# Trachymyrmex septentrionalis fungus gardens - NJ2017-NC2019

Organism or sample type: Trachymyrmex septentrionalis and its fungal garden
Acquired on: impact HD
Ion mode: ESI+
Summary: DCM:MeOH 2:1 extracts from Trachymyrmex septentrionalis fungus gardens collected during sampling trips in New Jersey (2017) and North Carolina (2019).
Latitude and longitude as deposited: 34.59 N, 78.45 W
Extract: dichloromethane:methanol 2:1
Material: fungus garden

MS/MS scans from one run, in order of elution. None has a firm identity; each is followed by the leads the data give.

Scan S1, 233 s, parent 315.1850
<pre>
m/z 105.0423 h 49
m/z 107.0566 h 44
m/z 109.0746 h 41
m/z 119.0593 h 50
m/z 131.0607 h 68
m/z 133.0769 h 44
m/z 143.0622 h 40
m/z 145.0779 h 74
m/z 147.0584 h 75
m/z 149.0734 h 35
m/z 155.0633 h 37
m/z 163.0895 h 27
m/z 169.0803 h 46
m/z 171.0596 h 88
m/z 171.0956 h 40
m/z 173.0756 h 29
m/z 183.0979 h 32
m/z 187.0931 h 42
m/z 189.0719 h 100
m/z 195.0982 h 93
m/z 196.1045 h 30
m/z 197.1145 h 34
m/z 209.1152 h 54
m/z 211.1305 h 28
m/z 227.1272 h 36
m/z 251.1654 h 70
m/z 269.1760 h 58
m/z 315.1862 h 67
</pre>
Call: By mass alone: 131.0607 C8H7N2+. Formula: undetermined. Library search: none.

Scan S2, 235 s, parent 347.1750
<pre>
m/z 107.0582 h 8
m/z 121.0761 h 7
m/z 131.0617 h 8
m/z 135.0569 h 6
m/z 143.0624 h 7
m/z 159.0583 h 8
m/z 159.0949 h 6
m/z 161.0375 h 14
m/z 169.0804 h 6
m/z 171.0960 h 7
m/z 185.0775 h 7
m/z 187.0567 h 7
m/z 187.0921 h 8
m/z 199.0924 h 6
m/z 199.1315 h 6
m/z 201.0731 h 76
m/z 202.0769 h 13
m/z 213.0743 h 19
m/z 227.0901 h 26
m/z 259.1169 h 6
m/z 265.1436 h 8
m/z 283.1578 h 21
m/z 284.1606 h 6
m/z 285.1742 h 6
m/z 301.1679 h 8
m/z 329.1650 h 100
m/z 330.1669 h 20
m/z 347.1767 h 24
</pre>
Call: Precursor loses CH2O2 + H2O to 283.1578. By mass alone: 121.0761 C7H9N2+. Ranked ion formulas (unconfirmed): C14H27N4O4S+ (63% of fragment height). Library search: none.

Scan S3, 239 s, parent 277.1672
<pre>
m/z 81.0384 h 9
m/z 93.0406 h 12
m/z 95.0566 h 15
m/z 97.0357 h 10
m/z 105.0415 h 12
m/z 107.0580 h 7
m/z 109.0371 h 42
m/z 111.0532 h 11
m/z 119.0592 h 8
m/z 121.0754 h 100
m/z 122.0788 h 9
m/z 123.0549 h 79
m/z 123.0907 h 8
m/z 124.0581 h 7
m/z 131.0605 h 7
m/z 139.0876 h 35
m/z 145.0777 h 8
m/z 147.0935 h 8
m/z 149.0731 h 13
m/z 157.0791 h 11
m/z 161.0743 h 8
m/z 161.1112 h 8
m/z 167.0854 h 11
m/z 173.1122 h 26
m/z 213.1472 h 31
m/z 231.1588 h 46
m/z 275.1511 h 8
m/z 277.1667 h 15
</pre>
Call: By mass alone: 131.0605 C8H7N2+, 123.0549 C6H7N2O+. Formula: undetermined. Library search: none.

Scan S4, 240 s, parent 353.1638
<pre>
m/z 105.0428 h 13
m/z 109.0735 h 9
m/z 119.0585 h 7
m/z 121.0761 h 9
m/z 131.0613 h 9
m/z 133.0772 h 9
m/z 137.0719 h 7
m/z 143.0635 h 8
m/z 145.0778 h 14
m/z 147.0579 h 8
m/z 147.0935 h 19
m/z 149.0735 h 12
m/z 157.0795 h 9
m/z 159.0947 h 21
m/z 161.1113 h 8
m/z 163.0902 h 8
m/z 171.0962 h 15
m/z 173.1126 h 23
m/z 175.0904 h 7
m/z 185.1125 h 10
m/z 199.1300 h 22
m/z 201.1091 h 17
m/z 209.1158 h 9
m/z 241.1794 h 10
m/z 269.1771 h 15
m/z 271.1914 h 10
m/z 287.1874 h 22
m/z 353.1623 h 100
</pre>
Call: By mass alone: 121.0761 C7H9N2+. Formula: undetermined. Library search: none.

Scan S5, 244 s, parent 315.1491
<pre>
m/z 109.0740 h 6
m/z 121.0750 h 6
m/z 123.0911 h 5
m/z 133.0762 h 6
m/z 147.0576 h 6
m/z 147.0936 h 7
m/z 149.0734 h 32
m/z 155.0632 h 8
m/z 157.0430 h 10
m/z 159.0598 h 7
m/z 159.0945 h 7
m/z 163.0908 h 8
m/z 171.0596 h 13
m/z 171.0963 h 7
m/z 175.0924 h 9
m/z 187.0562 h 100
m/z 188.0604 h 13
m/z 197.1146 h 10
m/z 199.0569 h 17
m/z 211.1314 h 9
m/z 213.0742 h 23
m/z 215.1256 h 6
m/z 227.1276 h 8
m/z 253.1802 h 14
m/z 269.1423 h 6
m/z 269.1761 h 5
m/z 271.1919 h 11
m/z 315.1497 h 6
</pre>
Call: By mass alone: 133.0762 C8H9N2+. Formula: undetermined. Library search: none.

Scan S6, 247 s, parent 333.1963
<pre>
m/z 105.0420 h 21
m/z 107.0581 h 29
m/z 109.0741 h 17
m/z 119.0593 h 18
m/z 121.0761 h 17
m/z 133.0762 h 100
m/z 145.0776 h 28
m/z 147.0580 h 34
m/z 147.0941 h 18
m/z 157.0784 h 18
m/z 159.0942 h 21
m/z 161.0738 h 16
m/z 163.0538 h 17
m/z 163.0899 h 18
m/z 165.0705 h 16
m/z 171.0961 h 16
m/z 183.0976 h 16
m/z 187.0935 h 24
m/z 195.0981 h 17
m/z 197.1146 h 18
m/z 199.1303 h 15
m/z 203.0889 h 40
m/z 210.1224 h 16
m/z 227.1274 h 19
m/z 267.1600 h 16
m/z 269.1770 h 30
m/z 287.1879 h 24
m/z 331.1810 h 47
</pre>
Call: By mass alone: 133.0762 C8H9N2+, 121.0761 C7H9N2+. Formula: undetermined. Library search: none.

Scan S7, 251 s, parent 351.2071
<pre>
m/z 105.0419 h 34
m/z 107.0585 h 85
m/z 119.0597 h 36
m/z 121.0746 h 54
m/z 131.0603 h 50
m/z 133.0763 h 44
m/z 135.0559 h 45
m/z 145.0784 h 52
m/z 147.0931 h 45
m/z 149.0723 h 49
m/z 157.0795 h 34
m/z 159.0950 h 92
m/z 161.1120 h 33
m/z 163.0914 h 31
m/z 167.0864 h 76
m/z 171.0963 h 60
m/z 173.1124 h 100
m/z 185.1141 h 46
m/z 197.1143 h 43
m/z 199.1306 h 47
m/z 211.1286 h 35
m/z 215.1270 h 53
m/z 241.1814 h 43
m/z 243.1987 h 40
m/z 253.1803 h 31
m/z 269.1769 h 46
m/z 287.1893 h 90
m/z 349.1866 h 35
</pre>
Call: Likely formula C22H26N2O2 ([M+H]+, ion C22H27N2O2+). Some main peaks are unassigned, so the spectrum may be mixed.

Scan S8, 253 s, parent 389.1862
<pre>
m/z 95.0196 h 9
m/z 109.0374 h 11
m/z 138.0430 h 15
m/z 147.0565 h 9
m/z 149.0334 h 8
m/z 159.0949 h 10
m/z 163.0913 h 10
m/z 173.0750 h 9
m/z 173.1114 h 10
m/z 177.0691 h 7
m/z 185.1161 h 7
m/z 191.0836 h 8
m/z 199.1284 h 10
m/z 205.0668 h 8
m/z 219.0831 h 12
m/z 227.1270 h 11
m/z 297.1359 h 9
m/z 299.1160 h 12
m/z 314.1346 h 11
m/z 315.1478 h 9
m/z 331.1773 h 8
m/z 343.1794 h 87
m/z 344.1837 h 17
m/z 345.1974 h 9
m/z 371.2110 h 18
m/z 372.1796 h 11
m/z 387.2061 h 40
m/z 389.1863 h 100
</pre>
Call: Precursor loses CH2O2 to 343.1794. Formula: undetermined. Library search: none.

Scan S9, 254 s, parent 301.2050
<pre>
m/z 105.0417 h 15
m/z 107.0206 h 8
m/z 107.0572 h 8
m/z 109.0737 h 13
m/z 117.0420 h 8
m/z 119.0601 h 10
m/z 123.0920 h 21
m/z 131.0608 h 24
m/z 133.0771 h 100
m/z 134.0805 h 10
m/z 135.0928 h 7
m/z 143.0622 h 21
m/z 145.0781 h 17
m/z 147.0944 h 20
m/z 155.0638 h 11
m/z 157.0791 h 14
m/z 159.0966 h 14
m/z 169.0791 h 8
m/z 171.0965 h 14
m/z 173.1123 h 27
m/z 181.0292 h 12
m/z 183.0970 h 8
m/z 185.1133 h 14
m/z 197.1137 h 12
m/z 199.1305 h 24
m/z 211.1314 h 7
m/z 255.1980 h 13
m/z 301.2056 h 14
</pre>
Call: Precursor loses CH2O2 to 255.1980. By mass alone: 123.0920 C7H11N2+. Formula: undetermined. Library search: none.

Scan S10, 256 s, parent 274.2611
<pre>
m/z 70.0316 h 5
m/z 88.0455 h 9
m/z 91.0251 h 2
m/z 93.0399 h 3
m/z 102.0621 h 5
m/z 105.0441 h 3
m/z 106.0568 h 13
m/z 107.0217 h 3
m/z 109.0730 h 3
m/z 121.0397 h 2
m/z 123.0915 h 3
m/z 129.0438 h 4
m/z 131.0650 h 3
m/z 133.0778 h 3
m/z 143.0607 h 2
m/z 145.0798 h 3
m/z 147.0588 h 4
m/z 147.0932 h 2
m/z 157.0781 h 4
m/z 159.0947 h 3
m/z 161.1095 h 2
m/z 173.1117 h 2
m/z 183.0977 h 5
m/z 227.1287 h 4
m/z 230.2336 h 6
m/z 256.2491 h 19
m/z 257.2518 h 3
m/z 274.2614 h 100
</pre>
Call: Precursor loses H2O to 256.2491. Formula: undetermined. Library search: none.

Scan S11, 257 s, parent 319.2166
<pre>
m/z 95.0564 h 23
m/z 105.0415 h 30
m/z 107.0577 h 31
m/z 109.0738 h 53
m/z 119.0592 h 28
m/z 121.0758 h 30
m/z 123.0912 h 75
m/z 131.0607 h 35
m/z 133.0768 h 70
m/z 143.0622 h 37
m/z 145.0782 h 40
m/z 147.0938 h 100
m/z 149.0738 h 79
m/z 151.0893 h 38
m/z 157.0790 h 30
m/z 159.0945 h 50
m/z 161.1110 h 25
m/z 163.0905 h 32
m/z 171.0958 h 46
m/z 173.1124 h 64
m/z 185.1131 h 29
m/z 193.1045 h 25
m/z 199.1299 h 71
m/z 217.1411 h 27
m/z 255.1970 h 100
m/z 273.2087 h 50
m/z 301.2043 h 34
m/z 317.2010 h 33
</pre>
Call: Precursor loses H2O to 301.2043. By mass alone: 131.0607 C8H7N2+, 123.0912 C7H11N2+, 121.0758 C7H9N2+. Formula: undetermined. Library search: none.

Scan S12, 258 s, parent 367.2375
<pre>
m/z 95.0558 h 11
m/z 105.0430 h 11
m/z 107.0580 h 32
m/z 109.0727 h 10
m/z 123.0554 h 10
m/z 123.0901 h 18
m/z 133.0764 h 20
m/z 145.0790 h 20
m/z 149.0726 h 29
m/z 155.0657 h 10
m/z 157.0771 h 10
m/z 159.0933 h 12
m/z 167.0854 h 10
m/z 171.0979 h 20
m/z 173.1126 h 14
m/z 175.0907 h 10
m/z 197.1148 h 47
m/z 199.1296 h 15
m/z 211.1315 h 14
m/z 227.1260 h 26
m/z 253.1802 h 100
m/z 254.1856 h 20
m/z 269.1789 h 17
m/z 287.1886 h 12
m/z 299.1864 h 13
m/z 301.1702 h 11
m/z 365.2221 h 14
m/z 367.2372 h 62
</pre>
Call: By mass alone: 133.0764 C8H9N2+, 123.0554 C6H7N2O+. Formula: undetermined. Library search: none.

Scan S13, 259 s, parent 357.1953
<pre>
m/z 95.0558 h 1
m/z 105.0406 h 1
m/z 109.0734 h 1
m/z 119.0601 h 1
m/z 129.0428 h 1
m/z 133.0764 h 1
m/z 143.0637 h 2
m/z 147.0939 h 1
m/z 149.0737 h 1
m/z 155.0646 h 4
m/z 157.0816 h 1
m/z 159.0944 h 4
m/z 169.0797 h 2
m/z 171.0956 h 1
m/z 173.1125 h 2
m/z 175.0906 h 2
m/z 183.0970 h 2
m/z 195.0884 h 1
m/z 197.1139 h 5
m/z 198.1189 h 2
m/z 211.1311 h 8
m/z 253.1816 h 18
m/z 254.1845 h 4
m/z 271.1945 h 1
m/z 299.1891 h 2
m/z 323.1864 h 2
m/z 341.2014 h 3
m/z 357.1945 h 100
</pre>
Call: By mass alone: 133.0764 C8H9N2+, 119.0601 C7H7N2+. Formula: undetermined. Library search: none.

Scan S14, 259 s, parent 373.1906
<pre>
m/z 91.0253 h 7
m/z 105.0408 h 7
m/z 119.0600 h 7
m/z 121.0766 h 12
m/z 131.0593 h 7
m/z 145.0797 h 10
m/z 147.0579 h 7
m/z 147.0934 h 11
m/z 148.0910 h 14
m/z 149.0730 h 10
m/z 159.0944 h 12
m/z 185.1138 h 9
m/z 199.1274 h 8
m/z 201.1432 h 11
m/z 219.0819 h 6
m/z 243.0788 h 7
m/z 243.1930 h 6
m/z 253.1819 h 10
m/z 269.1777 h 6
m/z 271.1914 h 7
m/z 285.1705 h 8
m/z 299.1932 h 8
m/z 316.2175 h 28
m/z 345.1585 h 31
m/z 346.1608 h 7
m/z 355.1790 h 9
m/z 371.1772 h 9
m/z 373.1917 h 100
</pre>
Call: Precursor loses H2O to 355.1790, C2H4 to 345.1585. By mass alone: 119.0600 C7H7N2+. Formula: undetermined. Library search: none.

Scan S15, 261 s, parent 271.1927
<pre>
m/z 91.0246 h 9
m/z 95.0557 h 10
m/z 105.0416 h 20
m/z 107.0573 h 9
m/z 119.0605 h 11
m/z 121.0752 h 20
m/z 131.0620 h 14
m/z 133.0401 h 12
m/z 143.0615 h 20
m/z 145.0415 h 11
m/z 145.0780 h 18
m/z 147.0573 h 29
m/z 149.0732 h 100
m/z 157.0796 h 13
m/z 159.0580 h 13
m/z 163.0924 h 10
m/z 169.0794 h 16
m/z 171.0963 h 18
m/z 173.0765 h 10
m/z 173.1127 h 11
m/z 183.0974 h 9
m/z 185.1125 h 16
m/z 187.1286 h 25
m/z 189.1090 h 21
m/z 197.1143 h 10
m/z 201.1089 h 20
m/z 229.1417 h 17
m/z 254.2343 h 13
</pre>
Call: By mass alone: 119.0605 C7H7N2+. Formula: undetermined. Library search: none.

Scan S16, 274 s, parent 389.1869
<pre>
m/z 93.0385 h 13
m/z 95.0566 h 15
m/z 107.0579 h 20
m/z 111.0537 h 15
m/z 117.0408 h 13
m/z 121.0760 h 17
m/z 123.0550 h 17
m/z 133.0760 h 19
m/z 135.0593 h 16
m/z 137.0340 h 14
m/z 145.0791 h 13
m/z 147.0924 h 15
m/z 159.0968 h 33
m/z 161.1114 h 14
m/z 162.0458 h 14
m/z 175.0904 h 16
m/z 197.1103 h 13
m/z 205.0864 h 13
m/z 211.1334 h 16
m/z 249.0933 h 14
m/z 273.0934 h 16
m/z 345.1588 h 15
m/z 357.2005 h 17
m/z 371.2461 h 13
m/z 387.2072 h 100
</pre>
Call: By mass alone: 133.0760 C8H9N2+, 123.0550 C6H7N2O+, 121.0760 C7H9N2+. Formula: undetermined. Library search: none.

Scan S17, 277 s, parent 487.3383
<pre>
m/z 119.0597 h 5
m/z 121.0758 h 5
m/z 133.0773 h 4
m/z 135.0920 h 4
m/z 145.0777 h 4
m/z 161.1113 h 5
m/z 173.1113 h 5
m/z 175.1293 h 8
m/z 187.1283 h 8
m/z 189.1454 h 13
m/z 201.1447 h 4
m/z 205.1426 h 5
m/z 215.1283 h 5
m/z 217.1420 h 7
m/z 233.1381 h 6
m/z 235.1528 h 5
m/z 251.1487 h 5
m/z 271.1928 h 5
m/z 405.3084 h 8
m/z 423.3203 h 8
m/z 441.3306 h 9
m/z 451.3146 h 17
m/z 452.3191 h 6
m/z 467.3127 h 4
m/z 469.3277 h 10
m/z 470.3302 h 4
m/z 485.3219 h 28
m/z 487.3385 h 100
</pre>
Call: Precursor loses H2O to 469.3277, CH2O2 + H2O to 423.3203. By mass alone: 135.0920 C8H11N2+, 121.0758 C7H9N2+. Formula: undetermined. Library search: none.

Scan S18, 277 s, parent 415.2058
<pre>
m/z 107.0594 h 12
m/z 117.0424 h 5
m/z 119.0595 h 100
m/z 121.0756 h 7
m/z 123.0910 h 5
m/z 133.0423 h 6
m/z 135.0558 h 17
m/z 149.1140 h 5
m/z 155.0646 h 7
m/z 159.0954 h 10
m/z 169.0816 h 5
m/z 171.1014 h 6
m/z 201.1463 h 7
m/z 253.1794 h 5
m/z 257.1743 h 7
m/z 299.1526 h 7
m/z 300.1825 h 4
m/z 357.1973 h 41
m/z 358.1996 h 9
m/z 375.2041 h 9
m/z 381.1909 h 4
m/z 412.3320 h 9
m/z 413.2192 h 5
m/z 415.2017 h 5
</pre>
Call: By mass alone: 171.1014 C9H15O3+, 121.0756 C7H9N2+. Formula: undetermined. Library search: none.

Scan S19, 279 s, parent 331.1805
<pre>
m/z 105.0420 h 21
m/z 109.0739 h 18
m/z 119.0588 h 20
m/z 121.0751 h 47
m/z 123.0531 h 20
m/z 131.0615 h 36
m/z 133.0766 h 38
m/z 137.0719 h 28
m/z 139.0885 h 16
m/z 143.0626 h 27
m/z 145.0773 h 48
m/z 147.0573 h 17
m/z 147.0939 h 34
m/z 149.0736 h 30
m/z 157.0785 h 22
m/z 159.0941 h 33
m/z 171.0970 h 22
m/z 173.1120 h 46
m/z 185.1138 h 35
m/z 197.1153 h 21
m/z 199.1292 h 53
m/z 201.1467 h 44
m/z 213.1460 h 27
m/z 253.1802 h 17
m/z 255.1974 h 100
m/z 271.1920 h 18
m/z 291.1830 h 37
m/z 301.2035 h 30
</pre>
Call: Formula: undetermined. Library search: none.
